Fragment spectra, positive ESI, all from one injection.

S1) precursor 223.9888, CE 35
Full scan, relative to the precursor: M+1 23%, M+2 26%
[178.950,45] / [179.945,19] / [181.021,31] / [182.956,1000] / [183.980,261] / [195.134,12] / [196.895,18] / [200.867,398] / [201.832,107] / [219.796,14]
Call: Reads as inorganic or metal-containing ion. Retention time: 4.8 min.

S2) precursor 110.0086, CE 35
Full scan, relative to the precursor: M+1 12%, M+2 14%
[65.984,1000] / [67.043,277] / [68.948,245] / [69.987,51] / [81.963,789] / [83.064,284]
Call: Reads as inorganic or metal-containing ion. A better scan would help confirm this. Retention time: 4.8 min.

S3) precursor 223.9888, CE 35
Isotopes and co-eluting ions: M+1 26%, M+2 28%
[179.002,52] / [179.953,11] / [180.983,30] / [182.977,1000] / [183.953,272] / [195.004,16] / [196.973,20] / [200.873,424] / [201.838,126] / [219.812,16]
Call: Reads as inorganic or metal-containing ion. Retention time: 4.8 min.

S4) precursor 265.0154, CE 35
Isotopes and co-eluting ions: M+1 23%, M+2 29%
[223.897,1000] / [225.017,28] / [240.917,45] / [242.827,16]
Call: Reads as inorganic or metal-containing ion. Retention time: 4.8 min.

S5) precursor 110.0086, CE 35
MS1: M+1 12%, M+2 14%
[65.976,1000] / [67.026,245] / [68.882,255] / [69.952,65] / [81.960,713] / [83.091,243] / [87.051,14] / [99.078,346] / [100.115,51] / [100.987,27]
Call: Reads as inorganic or metal-containing ion. A better scan would help confirm this. Retention time: 4.9 min.

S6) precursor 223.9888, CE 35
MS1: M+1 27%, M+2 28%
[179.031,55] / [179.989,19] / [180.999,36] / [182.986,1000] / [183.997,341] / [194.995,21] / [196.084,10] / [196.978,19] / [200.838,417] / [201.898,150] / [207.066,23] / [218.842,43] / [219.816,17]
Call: Reads as inorganic or metal-containing ion. Retention time: 4.9 min.

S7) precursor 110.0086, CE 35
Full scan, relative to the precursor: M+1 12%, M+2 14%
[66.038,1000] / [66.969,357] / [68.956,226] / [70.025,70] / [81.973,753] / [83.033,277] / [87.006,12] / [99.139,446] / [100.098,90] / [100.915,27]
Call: Reads as inorganic or metal-containing ion. A better scan would help confirm this. Retention time: 4.9 min.

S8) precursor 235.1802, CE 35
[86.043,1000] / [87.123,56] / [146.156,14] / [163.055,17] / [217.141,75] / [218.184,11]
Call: Best ion formula, uncertain: C14H23N2O+. Some main peaks are unassigned, so the spectrum may be mixed. Retention time: 4.9 min.

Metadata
Study organism: Cucurbita maxima
Mass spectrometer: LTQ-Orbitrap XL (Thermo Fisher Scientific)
This injection: tissue: fruit; isolate: KDRI2022_SE67_CM0001; treatment: raw; organism: Cucurbita maxima
Project: LC-MS analysis of boiled squash
